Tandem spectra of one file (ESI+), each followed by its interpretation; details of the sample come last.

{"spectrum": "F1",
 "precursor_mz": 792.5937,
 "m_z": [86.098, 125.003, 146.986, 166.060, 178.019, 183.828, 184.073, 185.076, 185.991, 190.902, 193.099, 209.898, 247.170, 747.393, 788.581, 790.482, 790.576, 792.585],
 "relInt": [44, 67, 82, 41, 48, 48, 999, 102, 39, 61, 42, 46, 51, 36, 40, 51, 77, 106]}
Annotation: A weak lead: PC O-38:6, C46H82NO7P, [M+H]+. Estimated probability 0.58. tR 14.4 min.
Assigned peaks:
- 184.073: C5H15NO4P+
- 193.099: C8H18O3P+
- 247.170: C16H23O2+
- 792.585: C46H83NO7P+ precursor

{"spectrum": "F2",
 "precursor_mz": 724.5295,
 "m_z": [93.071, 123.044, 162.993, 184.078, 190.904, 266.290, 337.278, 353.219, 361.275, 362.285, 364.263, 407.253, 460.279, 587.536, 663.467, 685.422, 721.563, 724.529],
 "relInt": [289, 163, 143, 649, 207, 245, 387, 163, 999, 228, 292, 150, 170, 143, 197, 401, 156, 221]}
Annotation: Ion formula C41H75NO7P+; adduct and structure open. This scan alone may not settle the call. tR 14.4 min.

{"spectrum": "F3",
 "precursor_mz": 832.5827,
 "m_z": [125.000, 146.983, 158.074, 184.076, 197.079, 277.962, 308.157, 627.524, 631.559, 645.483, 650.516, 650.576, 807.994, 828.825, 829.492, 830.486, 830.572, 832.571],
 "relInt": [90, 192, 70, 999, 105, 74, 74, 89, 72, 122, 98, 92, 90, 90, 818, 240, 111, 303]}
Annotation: Likely the lipid PC 40:7 (C48H82NO8P, [M+H]+). tR 14.5 min.

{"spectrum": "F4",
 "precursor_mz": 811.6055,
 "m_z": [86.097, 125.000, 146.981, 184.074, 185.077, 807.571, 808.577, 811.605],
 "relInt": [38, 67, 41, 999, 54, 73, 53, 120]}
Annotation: Lipid PC 38:4 (C46H84NO8P, [M+H]+); chains and positions are not fixed. The selected precursor is its M+1 isotope peak. Estimated probability 0.91. tR 14.5 min.

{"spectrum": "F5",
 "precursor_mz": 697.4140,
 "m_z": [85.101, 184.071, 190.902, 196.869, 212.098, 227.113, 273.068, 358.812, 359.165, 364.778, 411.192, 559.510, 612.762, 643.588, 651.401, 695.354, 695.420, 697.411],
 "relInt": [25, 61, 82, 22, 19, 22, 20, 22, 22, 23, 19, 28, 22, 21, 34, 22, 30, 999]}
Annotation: Small ions: 85.101 C6H13+. tR 14.5 min.

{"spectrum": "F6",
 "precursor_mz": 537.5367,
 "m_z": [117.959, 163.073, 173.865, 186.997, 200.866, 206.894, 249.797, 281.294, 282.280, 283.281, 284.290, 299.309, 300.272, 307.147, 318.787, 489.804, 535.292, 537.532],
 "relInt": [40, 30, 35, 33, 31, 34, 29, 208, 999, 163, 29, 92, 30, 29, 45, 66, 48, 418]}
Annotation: Tentatively N-[2-(hexadecanoylamino)ethyl]hexadecanamide, CCCCCCCCCCCCCCCC(=O)NCCNC(=O)CCCCCCCCCCCCCCC or a related isomer (C34H68N2O2, [M+H]+). Class: Fatty Acyls. Estimated probability 0.67. tR 14.5 min.
Assigned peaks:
- 281.294: C18H37N2+
- 282.280: C18H36NO+
- 537.532: C34H69N2O2+ precursor
Structure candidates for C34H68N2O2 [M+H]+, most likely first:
- N-[2-(hexadecanoylamino)ethyl]hexadecanamide, CCCCCCCCCCCCCCCC(=O)NCCNC(=O)CCCCCCCCCCCCCCC (67%)
- none of these (33%)

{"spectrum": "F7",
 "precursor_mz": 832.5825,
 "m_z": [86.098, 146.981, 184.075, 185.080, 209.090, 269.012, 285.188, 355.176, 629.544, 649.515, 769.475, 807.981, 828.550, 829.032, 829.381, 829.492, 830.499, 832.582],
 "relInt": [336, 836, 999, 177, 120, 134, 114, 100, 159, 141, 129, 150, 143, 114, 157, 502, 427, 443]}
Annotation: A weak lead: PC 40:7, C48H82NO8P, [M+H]+. tR 14.5 min.

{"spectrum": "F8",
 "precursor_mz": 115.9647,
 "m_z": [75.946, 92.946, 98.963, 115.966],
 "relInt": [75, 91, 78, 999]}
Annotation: Likely inorganic or metal-containing ion. This scan alone may not settle the call. Estimated probability 0.72. tR 14.5 min.

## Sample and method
Organism: Homo sapiens
MS platform: maXis 4G
Preparation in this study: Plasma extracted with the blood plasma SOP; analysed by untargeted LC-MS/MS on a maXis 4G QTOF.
Clinical group: healthy
Material: blood plasma
Study: Nobel twin study blood plasma
